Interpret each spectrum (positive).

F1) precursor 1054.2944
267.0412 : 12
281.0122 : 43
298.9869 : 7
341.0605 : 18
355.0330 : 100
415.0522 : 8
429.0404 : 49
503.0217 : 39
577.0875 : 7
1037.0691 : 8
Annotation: Likely siloxane background ion. This scan alone may not settle the call. It comes off at 1506 s.

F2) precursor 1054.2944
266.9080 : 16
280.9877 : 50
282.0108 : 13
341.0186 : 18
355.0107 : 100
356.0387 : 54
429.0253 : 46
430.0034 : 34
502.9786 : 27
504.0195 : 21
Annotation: Likely siloxane background ion. This scan alone may not settle the call. It comes off at 1505 s.

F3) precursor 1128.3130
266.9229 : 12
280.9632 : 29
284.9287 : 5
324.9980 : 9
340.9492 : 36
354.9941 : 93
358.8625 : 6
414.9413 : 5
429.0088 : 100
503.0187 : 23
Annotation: Likely siloxane background ion. This scan alone may not settle the call. It comes off at 1523 s.

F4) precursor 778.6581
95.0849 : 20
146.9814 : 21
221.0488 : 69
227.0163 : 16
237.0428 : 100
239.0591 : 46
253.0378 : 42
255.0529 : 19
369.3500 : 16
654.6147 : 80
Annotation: Low-mass fragments fit 95.0849 C7H11+. No formula scored well. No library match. It comes off at 1535 s.

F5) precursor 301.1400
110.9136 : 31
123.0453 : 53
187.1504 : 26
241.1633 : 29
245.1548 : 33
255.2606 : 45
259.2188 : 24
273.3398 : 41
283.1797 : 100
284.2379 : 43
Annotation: Ion formula probably C16H22NaO4+. This scan alone may not settle the call. It comes off at 1538 s.

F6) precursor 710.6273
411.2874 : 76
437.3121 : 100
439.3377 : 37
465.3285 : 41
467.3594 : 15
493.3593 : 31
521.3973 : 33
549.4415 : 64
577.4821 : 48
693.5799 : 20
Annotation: Composition C43H84NO6+; not identified further. This scan alone may not settle the call. Much of the strong signal is not assigned to this ion. It comes off at 1515 s.

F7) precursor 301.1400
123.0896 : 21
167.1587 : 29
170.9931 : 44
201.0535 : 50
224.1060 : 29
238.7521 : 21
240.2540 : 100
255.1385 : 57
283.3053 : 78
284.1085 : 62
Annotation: Ion formula probably C16H22NaO4+. This scan alone may not settle the call. It comes off at 1556 s.

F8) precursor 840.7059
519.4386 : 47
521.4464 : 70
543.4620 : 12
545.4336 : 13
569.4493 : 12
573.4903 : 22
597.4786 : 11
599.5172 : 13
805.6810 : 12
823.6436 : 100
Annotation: Ion formula probably C53H94NO6+. It comes off at 1560 s.

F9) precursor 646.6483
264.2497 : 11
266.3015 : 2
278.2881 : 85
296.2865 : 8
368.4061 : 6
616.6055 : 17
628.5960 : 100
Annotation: Composition C43H84NO2+; not identified further. This scan alone may not settle the call. Much of the strong signal is not assigned to this ion. It comes off at 1528 s.

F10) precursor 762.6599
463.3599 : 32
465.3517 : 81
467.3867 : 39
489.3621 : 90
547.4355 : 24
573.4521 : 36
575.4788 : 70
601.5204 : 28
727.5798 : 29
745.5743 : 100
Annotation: Ion formula probably C47H88NO6+. Much of the strong signal is not assigned to this ion. It comes off at 1528 s.

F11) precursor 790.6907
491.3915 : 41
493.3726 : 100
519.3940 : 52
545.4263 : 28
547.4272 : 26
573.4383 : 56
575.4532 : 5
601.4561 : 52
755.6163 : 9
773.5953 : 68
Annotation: Composition C49H92NO6+; not identified further. This scan alone may not settle the call. Much of the strong signal is not assigned to this ion. It comes off at 1559 s.

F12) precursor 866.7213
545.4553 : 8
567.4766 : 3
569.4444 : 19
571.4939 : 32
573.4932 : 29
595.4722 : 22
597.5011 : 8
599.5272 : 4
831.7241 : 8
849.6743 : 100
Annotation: Composition C55H96NO6+; not identified further. It comes off at 1554 s.

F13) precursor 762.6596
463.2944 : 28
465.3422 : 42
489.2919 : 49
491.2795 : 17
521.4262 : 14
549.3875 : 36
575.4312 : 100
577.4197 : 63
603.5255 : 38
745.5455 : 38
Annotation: Ion formula probably C47H88NO6+. Much of the strong signal is not assigned to this ion. It comes off at 1544 s.

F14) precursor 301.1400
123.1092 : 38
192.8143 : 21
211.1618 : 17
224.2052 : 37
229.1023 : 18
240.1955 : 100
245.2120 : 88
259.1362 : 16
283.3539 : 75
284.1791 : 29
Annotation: Composition C16H22NaO4+; not identified further. This ion alone may not settle the call. It comes off at 1520 s.

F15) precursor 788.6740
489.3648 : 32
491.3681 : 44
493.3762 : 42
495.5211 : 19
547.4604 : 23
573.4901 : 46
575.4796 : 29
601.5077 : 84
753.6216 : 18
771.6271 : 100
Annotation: Ion formula probably C49H90NO6+. It comes off at 1542 s.

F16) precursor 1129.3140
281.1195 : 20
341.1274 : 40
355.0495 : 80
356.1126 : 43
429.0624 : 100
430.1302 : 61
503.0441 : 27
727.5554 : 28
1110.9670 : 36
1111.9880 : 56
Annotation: Likely siloxane background ion. This scan alone may not settle the call. It comes off at 1532 s.

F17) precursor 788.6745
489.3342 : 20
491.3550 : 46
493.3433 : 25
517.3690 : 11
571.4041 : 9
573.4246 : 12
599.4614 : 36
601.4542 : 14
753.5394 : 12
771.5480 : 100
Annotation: Ion formula probably C49H90NO6+. Much of the strong signal is not assigned to this ion. It comes off at 1529 s.

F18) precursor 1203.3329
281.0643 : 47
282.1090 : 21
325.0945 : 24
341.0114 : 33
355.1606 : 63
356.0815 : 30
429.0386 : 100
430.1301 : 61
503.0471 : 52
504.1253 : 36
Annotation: Likely siloxane background ion. This scan alone may not settle the call. It comes off at 1545 s.

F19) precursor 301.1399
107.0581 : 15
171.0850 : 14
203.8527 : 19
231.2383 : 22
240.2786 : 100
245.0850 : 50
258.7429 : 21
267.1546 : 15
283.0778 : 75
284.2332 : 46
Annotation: Composition C16H22NaO4+; not identified further. This ion alone may not settle the call. It comes off at 1512 s.

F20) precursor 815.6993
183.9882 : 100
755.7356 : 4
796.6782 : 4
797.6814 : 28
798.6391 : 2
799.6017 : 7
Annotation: Ion formula probably C47H96N2O6P+. This scan alone may not settle the call. It comes off at 1483 s.

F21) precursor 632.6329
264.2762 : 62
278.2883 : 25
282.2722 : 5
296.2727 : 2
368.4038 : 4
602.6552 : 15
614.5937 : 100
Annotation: Ion formula probably C42H82NO2+. This scan alone may not settle the call. Much of the strong signal is not assigned to this ion. It comes off at 1508 s.

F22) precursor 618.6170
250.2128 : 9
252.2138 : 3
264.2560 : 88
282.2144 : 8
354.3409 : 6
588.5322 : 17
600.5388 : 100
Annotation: Composition C41H80NO2+; not identified further. This scan alone may not settle the call. Much of the strong signal is not assigned to this ion. It comes off at 1490 s.

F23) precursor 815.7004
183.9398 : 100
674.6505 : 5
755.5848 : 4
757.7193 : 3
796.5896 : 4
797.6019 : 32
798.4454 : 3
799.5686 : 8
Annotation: Ion formula probably C47H96N2O6P+. This scan alone may not settle the call. Much of the strong signal is not assigned to this ion. It comes off at 1494 s.

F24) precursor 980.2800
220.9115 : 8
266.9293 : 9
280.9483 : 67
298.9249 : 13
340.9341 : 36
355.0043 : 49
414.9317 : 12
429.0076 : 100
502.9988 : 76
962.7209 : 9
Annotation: Likely siloxane background ion. This scan alone may not settle the call. It comes off at 1481 s.

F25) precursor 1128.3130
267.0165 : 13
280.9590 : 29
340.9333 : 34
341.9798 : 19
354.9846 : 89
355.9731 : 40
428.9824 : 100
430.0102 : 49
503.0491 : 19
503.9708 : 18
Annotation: Likely siloxane background ion. This scan alone may not settle the call. It comes off at 1522 s.

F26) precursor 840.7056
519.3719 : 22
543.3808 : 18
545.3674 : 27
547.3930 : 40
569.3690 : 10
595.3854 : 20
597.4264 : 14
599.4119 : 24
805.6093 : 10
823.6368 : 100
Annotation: Ion formula probably C53H94NO6+. Much of the strong signal is not assigned to this ion. It comes off at 1551 s.

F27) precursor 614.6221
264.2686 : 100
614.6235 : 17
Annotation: Likely the lipid Cer 42:1;O2 (C42H83NO3, [M+H-2H2O]+). It comes off at 1517 s.
Peak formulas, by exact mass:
264.2686 C18H34N+
614.6235 precursor

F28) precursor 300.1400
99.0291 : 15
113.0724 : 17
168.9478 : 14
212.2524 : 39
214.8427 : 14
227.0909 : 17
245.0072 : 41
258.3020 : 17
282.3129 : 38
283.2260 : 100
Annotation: No formula scored well. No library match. It comes off at 1557 s.

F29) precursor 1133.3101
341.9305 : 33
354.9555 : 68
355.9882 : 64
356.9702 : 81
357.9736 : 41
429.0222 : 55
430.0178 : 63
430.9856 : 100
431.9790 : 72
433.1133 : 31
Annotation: Likely siloxane background ion. This scan alone may not settle the call. It comes off at 1525 s.

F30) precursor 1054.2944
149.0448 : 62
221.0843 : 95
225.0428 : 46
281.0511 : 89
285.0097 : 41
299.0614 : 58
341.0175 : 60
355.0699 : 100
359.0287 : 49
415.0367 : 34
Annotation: No formula scored well. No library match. It comes off at 1505 s.

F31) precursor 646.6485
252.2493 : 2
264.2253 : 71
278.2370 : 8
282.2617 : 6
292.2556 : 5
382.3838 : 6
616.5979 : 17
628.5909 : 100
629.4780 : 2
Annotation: Ion formula probably C43H84NO2+. This scan alone may not settle the call. Much of the strong signal is not assigned to this ion. It comes off at 1538 s.

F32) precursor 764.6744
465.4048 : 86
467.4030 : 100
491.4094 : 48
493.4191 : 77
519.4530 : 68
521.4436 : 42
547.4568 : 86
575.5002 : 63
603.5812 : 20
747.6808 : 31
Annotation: Composition C47H90NO6+; not identified further. It comes off at 1556 s.

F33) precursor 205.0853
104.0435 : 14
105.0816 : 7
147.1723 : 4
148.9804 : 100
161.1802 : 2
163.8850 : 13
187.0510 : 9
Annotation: Ion formula probably C12H13O3+. This scan alone may not settle the call. Much of the strong signal is not assigned to this ion. It comes off at 1520 s.

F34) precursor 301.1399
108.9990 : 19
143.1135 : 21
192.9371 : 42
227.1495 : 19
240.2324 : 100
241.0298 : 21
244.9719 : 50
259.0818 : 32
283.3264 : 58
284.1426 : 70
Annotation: Ion formula probably C16H22NaO4+. This scan alone may not settle the call. It comes off at 1548 s.

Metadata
MS platform: LTQ Velos ETD
Study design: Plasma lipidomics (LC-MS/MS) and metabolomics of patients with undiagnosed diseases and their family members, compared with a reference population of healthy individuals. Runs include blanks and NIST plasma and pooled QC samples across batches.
Method: LC-MS/MS lipidomics, positive mode
Run type: pooled QC
Study: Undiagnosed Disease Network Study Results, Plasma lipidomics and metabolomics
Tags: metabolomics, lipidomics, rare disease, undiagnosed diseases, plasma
